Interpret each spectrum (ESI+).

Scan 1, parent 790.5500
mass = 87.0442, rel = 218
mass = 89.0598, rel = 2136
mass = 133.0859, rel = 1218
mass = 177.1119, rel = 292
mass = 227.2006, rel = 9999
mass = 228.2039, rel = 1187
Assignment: Fragments: 227.2006 C14H27O2+, 89.0598 C4H9O2+. Likely CCCCCCCCCCCC(=O)OCCOCCOCCOCCOCCOCCOCCOCCOCCOCCOCCOCCOCCO or a close isomer (C38H76O15, [M+NH4]+). Likely class: Fatty Acyls. tR 5.3 min.
Structure candidates for C38H76O15 [M+NH4]+, most likely first: 0.73 CCCCCCCCCCCC(=O)OCCOCCOCCOCCOCCOCCOCCOCCOCCOCCOCCOCCOCCO; 0.27 not listed

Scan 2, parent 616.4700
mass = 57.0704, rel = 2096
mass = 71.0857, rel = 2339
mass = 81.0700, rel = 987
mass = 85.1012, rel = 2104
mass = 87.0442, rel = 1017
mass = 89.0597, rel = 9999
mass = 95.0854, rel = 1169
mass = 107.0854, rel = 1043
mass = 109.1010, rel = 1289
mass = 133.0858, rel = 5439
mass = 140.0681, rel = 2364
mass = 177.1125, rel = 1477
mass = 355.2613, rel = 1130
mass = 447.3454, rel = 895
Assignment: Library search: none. No formula scored well. Fragments with one fitting formula: 109.1010 C8H13+, 107.0854 C8H11+, 95.0854 C7H11+, 89.0597 C4H9O2+, 87.0442 C4H7O2+, 85.1012 C6H13+, 71.0857 C5H11+, 57.0704 C4H9+. Often a marker: 89.0597 (polyethylene glycol unit); isomers are possible. tR 5.2 min.

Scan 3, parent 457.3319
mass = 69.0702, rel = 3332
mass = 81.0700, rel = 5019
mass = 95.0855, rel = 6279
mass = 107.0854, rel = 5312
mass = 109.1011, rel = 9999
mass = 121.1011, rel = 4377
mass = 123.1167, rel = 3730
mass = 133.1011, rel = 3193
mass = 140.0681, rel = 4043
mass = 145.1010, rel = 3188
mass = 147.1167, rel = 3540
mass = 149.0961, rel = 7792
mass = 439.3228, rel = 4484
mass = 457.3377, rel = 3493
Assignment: Tentative composition C29H45O4+. This scan alone may not settle the call. tR 4.8 min.

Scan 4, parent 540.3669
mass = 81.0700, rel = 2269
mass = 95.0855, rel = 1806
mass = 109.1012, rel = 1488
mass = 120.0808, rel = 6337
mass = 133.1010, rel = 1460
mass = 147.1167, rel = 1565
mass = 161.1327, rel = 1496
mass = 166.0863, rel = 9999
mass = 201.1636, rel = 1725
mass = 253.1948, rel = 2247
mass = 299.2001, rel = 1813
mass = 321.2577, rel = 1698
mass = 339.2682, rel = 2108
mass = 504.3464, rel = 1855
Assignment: Tentative composition C33H50NO5+. This scan alone may not settle the call. tR 4.7 min.

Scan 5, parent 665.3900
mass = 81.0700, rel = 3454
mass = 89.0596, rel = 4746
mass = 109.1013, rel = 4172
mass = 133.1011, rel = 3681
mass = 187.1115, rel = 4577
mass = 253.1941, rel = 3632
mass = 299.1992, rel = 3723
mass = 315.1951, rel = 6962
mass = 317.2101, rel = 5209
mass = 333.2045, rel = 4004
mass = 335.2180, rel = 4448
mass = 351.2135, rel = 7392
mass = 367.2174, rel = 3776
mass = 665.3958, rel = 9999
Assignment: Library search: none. No formula scored well. Fragments with one fitting formula: 133.1011 C10H13+, 109.1013 C8H13+, 89.0596 C4H9O2+, 81.0700 C6H9+. Often a marker: 89.0596 (polyethylene glycol unit); isomers are possible. tR 5.3 min.

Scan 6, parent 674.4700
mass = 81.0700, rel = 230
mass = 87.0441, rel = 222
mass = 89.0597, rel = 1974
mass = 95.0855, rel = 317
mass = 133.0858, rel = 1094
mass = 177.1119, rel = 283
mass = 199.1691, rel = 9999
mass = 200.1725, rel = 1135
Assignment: Main product ions: 199.1691 C12H23O2+, 133.0858 C6H13O3+, 89.0597 C4H9O2+. Likely CCCCCCCCCC(=O)OCCOCCOCCOCCOCCOCCOCCOCCOCCOCCOCCO (C32H64O13, [M+NH4]+). Likely class: Fatty Acyls. tR 5.1 min.
Structure candidates for C32H64O13 [M+NH4]+, most likely first: 0.74 CCCCCCCCCC(=O)OCCOCCOCCOCCOCCOCCOCCOCCOCCOCCOCCO; 0.26 not listed

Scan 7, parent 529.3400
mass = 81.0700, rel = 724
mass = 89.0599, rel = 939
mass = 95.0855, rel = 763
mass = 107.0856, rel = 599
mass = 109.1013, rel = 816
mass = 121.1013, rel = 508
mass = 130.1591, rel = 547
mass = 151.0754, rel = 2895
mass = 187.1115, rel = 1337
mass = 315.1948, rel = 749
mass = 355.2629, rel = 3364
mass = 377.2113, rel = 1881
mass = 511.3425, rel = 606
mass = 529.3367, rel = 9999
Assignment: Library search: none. No formula scored well. Fragments with one fitting formula: 130.1591 C8H20N+, 109.1013 C8H13+, 107.0856 C8H11+, 95.0855 C7H11+, 89.0599 C4H9O2+, 81.0700 C6H9+. Often a marker: 89.0599 (polyethylene glycol unit); isomers are possible. tR 5.3 min.

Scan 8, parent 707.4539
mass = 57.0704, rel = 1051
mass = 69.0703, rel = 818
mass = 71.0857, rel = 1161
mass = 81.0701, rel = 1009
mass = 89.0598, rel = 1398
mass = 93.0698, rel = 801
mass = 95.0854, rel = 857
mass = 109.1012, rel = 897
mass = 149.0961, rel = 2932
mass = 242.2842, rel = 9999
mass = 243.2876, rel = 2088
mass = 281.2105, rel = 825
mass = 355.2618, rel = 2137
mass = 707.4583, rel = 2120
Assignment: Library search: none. No formula scored well. Fragments with one fitting formula: 109.1012 C8H13+, 95.0854 C7H11+, 93.0698 C7H9+, 89.0598 C4H9O2+, 81.0701 C6H9+, 71.0857 C5H11+, 69.0703 C5H9+, 57.0704 C4H9+. tR 5.3 min.

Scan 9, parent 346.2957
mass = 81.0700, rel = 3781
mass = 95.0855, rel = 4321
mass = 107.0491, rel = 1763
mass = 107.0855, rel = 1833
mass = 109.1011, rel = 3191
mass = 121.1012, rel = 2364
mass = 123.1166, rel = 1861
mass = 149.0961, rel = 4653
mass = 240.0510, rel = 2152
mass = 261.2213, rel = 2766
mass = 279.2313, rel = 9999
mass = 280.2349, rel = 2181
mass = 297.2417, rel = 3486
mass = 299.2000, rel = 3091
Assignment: Fragments: 279.2313 C18H31O2+, 149.0961 C10H13O+, 95.0855 C7H11+, 81.0700 C6H9+. C19H40NO4+; most likely C19H36O4 as [M+NH4]+. No structure assigned. tR 5.2 min.

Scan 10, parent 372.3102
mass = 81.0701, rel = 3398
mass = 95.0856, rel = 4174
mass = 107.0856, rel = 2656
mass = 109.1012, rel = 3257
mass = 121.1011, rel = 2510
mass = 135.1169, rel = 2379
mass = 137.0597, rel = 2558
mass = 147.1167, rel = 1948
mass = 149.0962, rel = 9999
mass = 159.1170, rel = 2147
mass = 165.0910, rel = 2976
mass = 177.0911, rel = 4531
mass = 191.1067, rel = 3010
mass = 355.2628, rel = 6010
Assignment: Fragments: 177.0911 C11H13O2+, 149.0962 C10H13O+, 95.0856 C7H11+. C21H42NO4+; most likely C21H38O4 as [M+NH4]+. No structure assigned. tR 5.4 min.
Structure candidates for C21H38O4 [M+NH4]+, most likely first: 0.11 Rioprostil, CCCCC(C)(O)CC=CC1C(O)CC(=O)C1CCCCCCCO; 0.04 methyl (Z)-11-acetyloxyoctadec-9-enoate, CCCCCCCC(C=CCCCCCCCC(=O)OC)OC(C)=O; 0.85 not listed

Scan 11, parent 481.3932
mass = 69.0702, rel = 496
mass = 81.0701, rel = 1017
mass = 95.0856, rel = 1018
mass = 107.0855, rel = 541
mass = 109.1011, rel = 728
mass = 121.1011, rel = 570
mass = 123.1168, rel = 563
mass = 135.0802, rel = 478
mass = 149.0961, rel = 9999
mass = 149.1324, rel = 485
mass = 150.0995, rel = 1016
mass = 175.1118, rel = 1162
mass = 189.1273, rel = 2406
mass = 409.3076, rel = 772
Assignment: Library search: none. No formula scored well. Fragments with one fitting formula: 123.1168 C9H15+, 109.1011 C8H13+, 107.0855 C8H11+, 95.0856 C7H11+, 81.0701 C6H9+. tR 4.9 min.

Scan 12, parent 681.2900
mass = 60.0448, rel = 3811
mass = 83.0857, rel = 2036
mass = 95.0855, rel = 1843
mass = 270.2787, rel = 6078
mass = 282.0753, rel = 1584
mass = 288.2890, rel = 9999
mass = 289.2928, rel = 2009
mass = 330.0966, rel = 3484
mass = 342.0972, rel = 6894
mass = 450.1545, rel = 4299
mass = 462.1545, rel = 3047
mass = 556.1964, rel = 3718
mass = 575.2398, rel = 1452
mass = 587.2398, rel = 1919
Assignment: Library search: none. No formula scored well. Fragments with one fitting formula: 95.0855 C7H11+, 83.0857 C6H11+, 60.0448 C2H6NO+. tR 4.9 min.

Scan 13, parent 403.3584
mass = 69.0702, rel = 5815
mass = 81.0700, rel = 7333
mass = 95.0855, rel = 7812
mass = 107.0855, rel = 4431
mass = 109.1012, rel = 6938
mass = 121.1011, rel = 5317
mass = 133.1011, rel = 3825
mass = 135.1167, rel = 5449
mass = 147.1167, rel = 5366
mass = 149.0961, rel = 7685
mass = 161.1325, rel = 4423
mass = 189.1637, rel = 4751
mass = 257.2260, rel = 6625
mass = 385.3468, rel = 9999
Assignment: Tentative composition C27H47O2+. Likely class: Steroids and steroid derivatives. This scan alone may not settle the call. tR 5.2 min.

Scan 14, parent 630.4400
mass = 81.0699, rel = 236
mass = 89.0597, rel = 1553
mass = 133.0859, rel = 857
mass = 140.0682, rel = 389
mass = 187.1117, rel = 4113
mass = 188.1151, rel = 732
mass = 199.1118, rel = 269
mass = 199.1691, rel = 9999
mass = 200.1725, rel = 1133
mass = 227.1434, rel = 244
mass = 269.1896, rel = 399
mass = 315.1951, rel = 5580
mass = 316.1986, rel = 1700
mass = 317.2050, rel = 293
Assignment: Tentatively CCCCCCCCCC(=O)OCCOCCOCCOCCOCCOCCOCCOCCOCCOCCO (C30H60O12, [M+NH4]+). Likely class: Fatty Acyls. This scan alone may not settle the call. tR 5.1 min.
Structure candidates for C30H60O12 [M+NH4]+, most likely first: 0.64 CCCCCCCCCC(=O)OCCOCCOCCOCCOCCOCCOCCOCCOCCOCCO; 0.36 not listed

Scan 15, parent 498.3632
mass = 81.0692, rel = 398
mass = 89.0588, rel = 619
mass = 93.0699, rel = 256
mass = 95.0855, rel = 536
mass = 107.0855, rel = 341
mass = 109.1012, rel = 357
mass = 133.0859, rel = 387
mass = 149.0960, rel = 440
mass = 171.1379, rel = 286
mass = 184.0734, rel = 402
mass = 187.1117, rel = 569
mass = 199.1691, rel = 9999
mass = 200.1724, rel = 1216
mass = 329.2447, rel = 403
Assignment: Peaks explained: 199.1691 C12H23O2+, 187.1117 C13H15O+, 89.0588 C4H9O2+. Tentatively CCCCCCCCCC(=O)OCCOCCOCCOCCOCCOCCOCCO (C24H48O9, [M+NH4]+). tR 5.1 min.
Structure candidates for C24H48O9 [M+NH4]+, most likely first: 0.67 CCCCCCCCCC(=O)OCCOCCOCCOCCOCCOCCOCCO; 0.33 not listed

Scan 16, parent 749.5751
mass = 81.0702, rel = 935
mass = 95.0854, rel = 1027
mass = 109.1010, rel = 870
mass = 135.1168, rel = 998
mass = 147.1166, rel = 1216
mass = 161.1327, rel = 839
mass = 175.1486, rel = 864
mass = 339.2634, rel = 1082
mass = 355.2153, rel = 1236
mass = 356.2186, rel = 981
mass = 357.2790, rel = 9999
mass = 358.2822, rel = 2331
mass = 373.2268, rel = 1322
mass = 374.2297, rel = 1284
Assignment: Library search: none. No formula scored well. Fragments with one fitting formula: 161.1327 C12H17+, 147.1166 C11H15+, 135.1168 C10H15+, 109.1010 C8H13+, 95.0854 C7H11+, 81.0702 C6H9+. tR 4.7 min.

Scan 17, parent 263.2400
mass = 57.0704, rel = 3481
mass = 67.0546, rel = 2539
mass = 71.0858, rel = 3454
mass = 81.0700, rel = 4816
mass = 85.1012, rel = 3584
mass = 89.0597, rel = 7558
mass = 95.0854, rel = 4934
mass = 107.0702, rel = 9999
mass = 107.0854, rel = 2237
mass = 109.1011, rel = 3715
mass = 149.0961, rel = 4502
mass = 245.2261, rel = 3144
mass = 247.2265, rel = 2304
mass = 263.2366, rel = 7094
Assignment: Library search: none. No formula scored well. Fragments with one fitting formula: 57.0704 C4H9+. tR 5.2 min.

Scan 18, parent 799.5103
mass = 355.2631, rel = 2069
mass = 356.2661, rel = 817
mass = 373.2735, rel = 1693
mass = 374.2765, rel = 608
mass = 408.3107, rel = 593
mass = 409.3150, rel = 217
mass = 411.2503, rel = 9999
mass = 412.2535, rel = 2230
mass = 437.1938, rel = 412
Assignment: Fragments: 411.2503 C24H36NaO4+, 355.2631 C24H35O2+. Tentative composition C48H72NaO8+. tR 4.8 min.

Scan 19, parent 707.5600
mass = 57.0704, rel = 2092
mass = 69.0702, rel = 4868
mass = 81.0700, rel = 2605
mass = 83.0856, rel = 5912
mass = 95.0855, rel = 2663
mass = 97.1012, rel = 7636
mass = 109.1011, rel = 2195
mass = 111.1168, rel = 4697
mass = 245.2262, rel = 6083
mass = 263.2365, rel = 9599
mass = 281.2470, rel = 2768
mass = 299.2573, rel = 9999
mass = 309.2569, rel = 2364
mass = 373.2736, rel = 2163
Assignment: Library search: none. Candidate ion formulas, none certain: C46H75O5+ (score 0.37, explains 100%). Fragments with one fitting formula: 111.1168 C8H15+, 109.1011 C8H13+, 97.1012 C7H13+, 95.0855 C7H11+, 83.0856 C6H11+, 81.0700 C6H9+, 69.0702 C5H9+, 57.0704 C4H9+. tR 4.8 min.

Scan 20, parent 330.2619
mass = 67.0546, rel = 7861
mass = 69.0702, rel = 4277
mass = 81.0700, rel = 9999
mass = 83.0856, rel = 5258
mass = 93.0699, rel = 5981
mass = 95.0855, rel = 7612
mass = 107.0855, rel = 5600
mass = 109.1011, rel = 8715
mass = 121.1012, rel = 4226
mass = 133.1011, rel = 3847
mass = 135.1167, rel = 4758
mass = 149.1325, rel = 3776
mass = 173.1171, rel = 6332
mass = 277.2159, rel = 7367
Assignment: Tentative composition C18H36NO4+. This scan alone may not settle the call. tR 4.9 min.

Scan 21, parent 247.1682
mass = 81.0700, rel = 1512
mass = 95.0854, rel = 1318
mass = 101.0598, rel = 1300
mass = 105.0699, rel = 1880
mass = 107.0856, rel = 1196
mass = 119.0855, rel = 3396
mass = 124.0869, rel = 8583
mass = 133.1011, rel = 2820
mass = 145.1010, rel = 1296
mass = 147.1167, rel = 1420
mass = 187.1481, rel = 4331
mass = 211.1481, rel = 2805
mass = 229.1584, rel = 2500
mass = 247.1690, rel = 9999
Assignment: Fragment formulas: 187.1481 C14H19+, 119.0855 C9H11+. The ion is C16H23O2+. Possibly formed in the source. tR 5.0 min.

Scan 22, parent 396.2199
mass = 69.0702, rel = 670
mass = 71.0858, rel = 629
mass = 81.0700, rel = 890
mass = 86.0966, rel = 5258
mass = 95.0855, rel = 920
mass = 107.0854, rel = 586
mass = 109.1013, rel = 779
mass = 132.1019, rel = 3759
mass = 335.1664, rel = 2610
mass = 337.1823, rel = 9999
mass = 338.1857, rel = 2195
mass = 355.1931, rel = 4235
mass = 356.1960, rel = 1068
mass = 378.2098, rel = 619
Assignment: Tentative composition C21H34NO4S+. This scan alone may not settle the call. tR 5.4 min.

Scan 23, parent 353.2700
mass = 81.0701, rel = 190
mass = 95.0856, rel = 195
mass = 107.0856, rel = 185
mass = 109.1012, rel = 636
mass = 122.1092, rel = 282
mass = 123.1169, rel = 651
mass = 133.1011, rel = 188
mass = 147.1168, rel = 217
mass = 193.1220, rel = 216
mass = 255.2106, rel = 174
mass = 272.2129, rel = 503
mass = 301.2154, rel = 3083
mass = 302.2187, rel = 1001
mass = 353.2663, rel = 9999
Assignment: Tentative composition C21H37O4+. This scan alone may not settle the call. tR 5.2 min.

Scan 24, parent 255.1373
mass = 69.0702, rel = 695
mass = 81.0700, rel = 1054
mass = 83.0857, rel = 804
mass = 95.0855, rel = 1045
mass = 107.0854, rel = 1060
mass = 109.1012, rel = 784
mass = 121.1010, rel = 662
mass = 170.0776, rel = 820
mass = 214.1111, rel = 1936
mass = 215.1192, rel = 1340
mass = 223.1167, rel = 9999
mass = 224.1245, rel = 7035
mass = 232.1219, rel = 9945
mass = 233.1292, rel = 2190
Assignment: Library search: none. No formula scored well. Fragments with one fitting formula: 109.1012 C8H13+, 107.0854 C8H11+, 95.0855 C7H11+, 83.0857 C6H11+, 81.0700 C6H9+, 69.0702 C5H9+. tR 4.8 min.

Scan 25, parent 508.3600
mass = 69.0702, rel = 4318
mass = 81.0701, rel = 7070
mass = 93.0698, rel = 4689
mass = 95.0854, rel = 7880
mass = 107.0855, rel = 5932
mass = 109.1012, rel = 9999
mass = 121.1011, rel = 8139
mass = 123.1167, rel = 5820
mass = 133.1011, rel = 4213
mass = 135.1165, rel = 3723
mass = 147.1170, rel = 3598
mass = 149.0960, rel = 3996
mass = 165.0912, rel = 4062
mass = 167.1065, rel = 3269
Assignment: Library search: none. Candidate ion formulas, none certain: C29H50NO6+ (score 0.31, explains 100%). Fragments with one fitting formula: 133.1011 C10H13+, 123.1167 C9H15+, 109.1012 C8H13+, 107.0855 C8H11+, 95.0854 C7H11+, 93.0698 C7H9+, 81.0701 C6H9+, 69.0702 C5H9+. tR 4.9 min.

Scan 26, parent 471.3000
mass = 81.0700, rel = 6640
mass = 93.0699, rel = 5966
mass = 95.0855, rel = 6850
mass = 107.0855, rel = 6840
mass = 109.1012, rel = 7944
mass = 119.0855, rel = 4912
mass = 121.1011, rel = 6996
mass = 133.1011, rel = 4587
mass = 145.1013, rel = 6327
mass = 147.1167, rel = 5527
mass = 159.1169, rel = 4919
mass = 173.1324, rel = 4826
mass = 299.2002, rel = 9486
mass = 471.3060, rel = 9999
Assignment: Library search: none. Candidate ion formulas, none certain: C31H39N2O2+ (score 0.51, explains 100%). Top candidate: [M+H]+ of C31H38N2O2. If C31H39N2O2+: main product ions: 299.2002 C20H27O2+, 145.1013 C11H13+, 109.1012 C8H13+, 107.0855 C8H11+, 95.0855 C7H11+, 81.0700 C6H9+. tR 4.7 min.

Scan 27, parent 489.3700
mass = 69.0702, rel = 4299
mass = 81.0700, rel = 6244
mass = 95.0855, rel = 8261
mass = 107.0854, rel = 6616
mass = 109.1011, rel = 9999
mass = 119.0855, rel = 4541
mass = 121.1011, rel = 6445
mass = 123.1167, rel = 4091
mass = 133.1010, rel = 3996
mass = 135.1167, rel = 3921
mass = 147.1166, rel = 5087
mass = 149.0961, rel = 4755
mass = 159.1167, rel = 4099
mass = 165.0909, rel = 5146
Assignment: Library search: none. Candidate ion formulas, none certain: C34H49O2+ (score 0.29, explains 96%); C29H49N2O4+ (score 0.09, explains 96%). Fragments with one fitting formula: 159.1167 C12H15+, 147.1166 C11H15+, 119.0855 C9H11+, 109.1011 C8H13+, 107.0854 C8H11+, 95.0855 C7H11+, 81.0700 C6H9+, 69.0702 C5H9+. tR 5.2 min.

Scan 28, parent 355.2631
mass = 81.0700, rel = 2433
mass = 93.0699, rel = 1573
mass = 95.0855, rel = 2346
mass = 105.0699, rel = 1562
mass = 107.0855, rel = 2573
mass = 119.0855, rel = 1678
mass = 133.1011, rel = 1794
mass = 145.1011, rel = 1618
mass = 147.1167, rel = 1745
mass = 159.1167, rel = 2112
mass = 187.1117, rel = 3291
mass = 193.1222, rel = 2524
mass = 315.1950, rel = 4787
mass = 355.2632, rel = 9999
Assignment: Peaks explained: 193.1222 C12H17O2+, 187.1117 C13H15O+, 107.0855 C8H11+. The ion is C24H35O2+. Likely class: Steroids and steroid derivatives. Possibly formed in the source. tR 5.1 min.

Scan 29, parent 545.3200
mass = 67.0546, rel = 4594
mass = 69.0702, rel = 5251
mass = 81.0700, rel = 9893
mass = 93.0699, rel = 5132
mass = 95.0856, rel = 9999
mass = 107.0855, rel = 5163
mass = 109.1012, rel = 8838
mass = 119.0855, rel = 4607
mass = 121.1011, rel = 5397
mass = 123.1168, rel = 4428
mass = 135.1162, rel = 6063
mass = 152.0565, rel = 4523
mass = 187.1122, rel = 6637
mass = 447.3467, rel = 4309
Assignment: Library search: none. Candidate ion formulas, none certain: C30H45N2O7+ (score 0.11, explains 91%). Fragments with one fitting formula: 135.1162 C10H15+, 119.0855 C9H11+, 109.1012 C8H13+, 107.0855 C8H11+, 95.0856 C7H11+, 93.0699 C7H9+, 81.0700 C6H9+, 69.0702 C5H9+. tR 4.9 min.

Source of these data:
Source: Rattus norvegicus
Acquired on: Q Exactive
Material: feces
Study: ONR RatStudy
Repository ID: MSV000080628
